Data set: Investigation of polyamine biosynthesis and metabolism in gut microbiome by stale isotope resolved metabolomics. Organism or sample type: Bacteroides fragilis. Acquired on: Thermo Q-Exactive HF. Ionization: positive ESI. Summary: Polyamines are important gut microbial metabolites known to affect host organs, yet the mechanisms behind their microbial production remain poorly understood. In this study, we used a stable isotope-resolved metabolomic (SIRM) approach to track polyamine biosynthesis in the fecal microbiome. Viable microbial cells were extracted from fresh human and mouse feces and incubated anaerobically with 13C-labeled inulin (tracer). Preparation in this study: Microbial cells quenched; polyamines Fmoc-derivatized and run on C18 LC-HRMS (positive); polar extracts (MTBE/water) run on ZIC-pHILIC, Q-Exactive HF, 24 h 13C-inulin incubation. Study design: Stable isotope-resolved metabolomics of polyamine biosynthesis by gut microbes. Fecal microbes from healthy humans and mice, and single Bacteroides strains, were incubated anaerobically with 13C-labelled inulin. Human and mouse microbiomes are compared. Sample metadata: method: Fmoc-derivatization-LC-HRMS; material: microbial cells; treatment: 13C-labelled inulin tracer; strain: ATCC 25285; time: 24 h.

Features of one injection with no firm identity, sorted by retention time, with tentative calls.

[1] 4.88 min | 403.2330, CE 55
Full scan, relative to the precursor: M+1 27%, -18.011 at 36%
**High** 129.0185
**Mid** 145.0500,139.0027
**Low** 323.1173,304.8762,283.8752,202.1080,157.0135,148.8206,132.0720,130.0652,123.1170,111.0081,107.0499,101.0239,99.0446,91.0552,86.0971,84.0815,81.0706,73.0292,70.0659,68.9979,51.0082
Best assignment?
Low-mass fragments fit 145.0500 C6H9O4+, 123.1170 C9H15+, 111.0081 C5H3O3+, 107.0499 C7H7O+, 101.0239 C4H5O3+, 99.0446 C5H7O2+, 86.0971 C5H12N+, 84.0815 C5H10N+, 81.0706 C6H9+, 73.0292 C3H5O2+, 70.0659 C4H8N+.

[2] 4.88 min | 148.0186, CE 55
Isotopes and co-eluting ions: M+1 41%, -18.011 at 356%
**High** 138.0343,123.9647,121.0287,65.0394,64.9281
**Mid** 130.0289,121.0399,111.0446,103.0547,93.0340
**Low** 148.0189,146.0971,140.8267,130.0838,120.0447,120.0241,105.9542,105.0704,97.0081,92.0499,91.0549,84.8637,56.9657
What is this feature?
Low-mass fragments fit 65.0394 C5H5+.

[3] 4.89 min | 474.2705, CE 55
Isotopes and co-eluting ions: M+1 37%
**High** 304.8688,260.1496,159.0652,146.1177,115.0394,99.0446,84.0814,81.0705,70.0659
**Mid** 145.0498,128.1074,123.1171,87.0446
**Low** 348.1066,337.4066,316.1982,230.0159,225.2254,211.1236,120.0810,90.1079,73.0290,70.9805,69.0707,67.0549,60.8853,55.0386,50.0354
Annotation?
Low-mass fragments fit 128.1074 C7H14NO+, 123.1171 C9H15+, 120.0810 C8H10N+, 115.0394 C5H7O3+, 99.0446 C5H7O2+, 87.0446 C4H7O2+, 84.0814 C5H10N+, 81.0705 C6H9+, 73.0290 C3H5O2+, 70.0659 C4H8N+, 69.0707 C5H9+, 67.0549 C5H7+. Commonly read as 84.0814 (lysine or pipecolate immonium), 70.0659 (proline immonium), though other structures fit.

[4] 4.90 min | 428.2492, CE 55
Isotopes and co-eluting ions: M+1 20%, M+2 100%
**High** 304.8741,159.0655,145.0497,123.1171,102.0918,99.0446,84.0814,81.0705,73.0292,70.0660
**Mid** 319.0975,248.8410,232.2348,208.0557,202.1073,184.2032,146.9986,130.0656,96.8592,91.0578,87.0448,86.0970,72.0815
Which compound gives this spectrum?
Low-mass fragments fit 130.0656 C9H8N+, 123.1171 C9H15+, 102.0918 C5H12NO+, 99.0446 C5H7O2+, 87.0448 C4H7O2+, 86.0970 C5H12N+, 84.0814 C5H10N+, 81.0705 C6H9+, 73.0292 C3H5O2+, 72.0815 C4H10N+, 70.0660 C4H8N+. Commonly read as 130.0656 (indole methylene), 86.0970 (leucine or isoleucine immonium), 84.0814 (lysine or pipecolate immonium), though other structures fit.

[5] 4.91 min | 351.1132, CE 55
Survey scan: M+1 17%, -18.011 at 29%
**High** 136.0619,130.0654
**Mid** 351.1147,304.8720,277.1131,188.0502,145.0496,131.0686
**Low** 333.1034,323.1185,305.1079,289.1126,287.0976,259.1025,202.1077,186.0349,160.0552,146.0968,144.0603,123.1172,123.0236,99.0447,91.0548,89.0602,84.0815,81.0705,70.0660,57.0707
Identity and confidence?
Neutral losses: CH2O2 to 305.1079, C2H2O3 to 277.1131. Low-mass fragments fit 136.0619 C5H6N5+, 130.0654 C9H8N+, 123.1172 C9H15+, 99.0447 C5H7O2+, 91.0548 C7H7+, 84.0815 C5H10N+, 81.0705 C6H9+, 70.0660 C4H8N+. Commonly read as 136.0619 (protonated adenine), 130.0654 (indole methylene), though other structures fit.

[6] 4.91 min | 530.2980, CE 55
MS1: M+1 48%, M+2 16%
**High** 70.0659 [C4H8N+]
**Mid** 127.0869 [C6H11N2O+]
**Low** 229.1548,205.8683,155.0815 [C7H11N2O2+],120.0811 [C8H10N+],86.0969
Best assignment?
Tentatively CCC(C)C(NC(=O)C1CCCN1C(=O)C(Cc1ccccc1)NC(=O)C1CCCN1C(=O)CN)C(=O)O or a related isomer (C27H39N5O6, [M+H]+). Likely class: Polypeptides. Estimated probability 0.52.
Chance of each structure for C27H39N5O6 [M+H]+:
- CC(C)CC(NC(=O)C1CCCN1C(=O)C(Cc1ccccc1)NC(=O)C1CCCN1C(=O)CN)C(=O)O: 26%
- CCC(C)C(NC(=O)C1CCCN1C(=O)C(Cc1ccccc1)NC(=O)C1CCCN1C(=O)CN)C(=O)O: 21%
- other: 53%

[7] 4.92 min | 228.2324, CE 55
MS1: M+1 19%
**High** 228.2323 [C14H30NO+ (precursor)],69.0706 [C5H9+]
**Mid** 62.0608 [C2H8NO+]
**Low** 205.0108,201.0656,183.0918,183.0553,181.0975,155.0604,149.0390,120.0810,111.1174 [C8H15+],109.1015 [C8H13+],102.0917 [C5H12NO+],97.1018 [C7H13+],97.0080,91.0547,88.0762 [C4H10NO+],86.0970 [C5H12N+],84.9602,83.0862 [C6H11+],81.0704 [C6H9+],70.0658 [C4H8N+],67.0549 [C5H7+],57.0707 [C4H9+],56.9656,55.0551 [C4H7+]
Annotation?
C14H30NO+; most likely C14H29NO as [M+H]+. No structure assigned. Estimated probability 0.84.

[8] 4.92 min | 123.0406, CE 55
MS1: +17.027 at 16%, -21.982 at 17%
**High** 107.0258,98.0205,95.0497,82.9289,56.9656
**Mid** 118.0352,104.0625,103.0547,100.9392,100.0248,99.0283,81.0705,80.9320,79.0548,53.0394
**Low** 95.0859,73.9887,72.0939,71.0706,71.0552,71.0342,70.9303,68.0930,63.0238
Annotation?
Unassigned.

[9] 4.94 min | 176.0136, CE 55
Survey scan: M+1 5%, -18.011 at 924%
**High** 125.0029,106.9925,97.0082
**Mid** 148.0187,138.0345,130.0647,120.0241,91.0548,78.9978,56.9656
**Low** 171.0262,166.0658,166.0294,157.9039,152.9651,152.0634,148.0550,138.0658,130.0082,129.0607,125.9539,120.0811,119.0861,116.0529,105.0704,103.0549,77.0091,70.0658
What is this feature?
Neutral losses: CO to 148.0187.

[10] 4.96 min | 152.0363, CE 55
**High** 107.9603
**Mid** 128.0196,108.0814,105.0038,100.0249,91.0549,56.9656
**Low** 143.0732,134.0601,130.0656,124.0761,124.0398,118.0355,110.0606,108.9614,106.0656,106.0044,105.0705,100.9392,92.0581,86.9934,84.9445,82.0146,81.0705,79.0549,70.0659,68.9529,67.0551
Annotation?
Low-mass fragments fit 124.0398 C6H6NO2+. The spectrum may be mixed.

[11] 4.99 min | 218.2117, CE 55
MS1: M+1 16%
**High** 218.2118 [C12H28NO2+ (precursor)],88.0764 [C4H10NO+]
**Mid** 200.2007,120.0812,106.0869 [C4H12NO2+],102.0919 [C5H12NO+],70.0659 [C4H8N+],57.0708 [C4H9+]
**Low** 213.9695,208.9548,208.0549,195.9587,194.9753,194.9437,192.0603,172.1121,146.0967,144.0812,140.9917,130.0654,129.0699,124.0731,123.0234,103.0548,91.0549,86.0973 [C5H12N+],71.0863 [C5H11+],56.9656
What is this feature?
[M+H]+ of C12H27NO2; best candidate, uncertain: 2-[2-hydroxyethyl(octyl)amino]ethanol, CCCCCCCCN(CCO)CCO. Likely class: Organonitrogen compounds. Estimated probability 0.55.
Chance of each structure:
- 2-[2-hydroxyethyl(octyl)amino]ethanol, CCCCCCCCN(CCO)CCO as [M+H]+: 55%
- Dodecanoic acid, CCCCCCCCCCCC(=O)O as [M+NH4]+: 7%
- other: 38%

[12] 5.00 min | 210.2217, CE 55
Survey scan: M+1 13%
**High** 98.0606,70.0659 [C4H8N+]
**Mid** 210.2218 [C14H28N+ (precursor)],138.1280 [C9H16N+ (loss of C5H12)],114.0918,86.0971 [C5H12N+],69.0707 [C5H9+]
**Low** 194.1178,183.1494,182.0682,176.9816,155.1545,154.0737,127.0867,111.1173,97.0080,72.0451
Annotation?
C14H28N+; most likely C14H27N as [M+H]+. No structure assigned. Estimated probability 0.71.

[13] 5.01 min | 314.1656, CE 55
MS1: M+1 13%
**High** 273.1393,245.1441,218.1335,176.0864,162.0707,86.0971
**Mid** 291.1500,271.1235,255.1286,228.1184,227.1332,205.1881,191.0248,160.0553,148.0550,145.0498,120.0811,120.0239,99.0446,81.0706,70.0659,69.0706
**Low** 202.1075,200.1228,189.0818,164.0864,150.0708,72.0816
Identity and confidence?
Low-mass fragments fit 120.0811 C8H10N+, 99.0446 C5H7O2+, 86.0971 C5H12N+, 81.0706 C6H9+, 72.0816 C4H10N+, 70.0659 C4H8N+, 69.0706 C5H9+. Commonly read as 120.0811 (phenylalanine immonium), 86.0971 (leucine or isoleucine immonium), 70.0659 (proline immonium), though other structures fit.

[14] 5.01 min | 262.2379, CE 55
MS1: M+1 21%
**High** 200.2011 [C12H26NO+ (loss of C2H6O2)],88.0763 [C4H10NO+],70.0659 [C4H8N+]
**Mid** 234.0437,216.0333,202.8266,202.8146,120.0811,102.0918 [C5H12NO+],57.0707 [C4H9+]
**Low** 262.2379 [C14H32NO3+ (precursor)],257.0609,244.2274 [C14H30NO2+ (loss of H2O)],215.8646,201.2043,192.9955,166.0656,147.0233,146.1503,130.0652,123.0237,120.0578,91.0547 [C7H7+],84.9603,84.0813 [C5H10N+],71.0862 [C5H11+],58.0660 [C3H8N+],56.9657
What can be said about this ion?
[M+H]+ of C14H31NO3; best candidate, uncertain: 2-[2-(2-hydroxyethoxy)ethyl-octylamino]ethanol, CCCCCCCCN(CCO)CCOCCO. Likely class: Organonitrogen compounds. Estimated probability 0.64.
Chance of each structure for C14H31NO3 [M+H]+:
- 2-[2-(2-hydroxyethoxy)ethyl-octylamino]ethanol, CCCCCCCCN(CCO)CCOCCO: 64%
- other: 36%

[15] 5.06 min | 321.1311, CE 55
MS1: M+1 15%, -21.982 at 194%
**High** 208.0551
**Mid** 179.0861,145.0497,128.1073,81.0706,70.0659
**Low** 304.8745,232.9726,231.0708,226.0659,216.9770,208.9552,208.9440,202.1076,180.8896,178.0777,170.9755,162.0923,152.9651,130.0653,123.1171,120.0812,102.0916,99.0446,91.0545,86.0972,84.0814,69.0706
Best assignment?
Low-mass fragments fit 130.0653 C9H8N+, 128.1073 C7H14NO+, 123.1171 C9H15+, 120.0812 C8H10N+, 102.0916 C5H12NO+, 99.0446 C5H7O2+, 91.0545 C7H7+, 86.0972 C5H12N+, 84.0814 C5H10N+, 81.0706 C6H9+, 70.0659 C4H8N+, 69.0706 C5H9+. Commonly read as 70.0659 (proline immonium), though other structures fit.

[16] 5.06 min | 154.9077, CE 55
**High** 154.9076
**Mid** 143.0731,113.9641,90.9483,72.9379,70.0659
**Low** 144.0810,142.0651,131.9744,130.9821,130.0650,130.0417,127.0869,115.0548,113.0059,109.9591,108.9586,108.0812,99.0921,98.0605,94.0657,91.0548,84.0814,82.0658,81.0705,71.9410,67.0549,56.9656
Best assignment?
Unknown. The spectrum may be mixed.

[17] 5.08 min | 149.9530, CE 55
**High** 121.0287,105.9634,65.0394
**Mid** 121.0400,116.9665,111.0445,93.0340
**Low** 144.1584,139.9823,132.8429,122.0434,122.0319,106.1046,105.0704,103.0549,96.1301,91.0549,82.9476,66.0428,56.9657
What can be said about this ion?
Neutral losses: CO2 to 105.9634.

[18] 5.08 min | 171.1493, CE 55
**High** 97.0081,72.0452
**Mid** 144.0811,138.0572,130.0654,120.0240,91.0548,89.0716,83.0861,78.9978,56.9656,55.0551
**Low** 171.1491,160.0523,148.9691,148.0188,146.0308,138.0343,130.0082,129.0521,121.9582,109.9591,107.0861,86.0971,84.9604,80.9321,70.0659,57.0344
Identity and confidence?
Tentative composition C9H19N2O+. Some main peaks are unassigned, so the spectrum may be mixed. The spectrum may be mixed.

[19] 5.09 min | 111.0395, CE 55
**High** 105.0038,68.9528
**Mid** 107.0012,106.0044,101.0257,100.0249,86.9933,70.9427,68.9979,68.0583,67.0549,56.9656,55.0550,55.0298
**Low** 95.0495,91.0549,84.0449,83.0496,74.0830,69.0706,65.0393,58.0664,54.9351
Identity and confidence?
Unassigned.
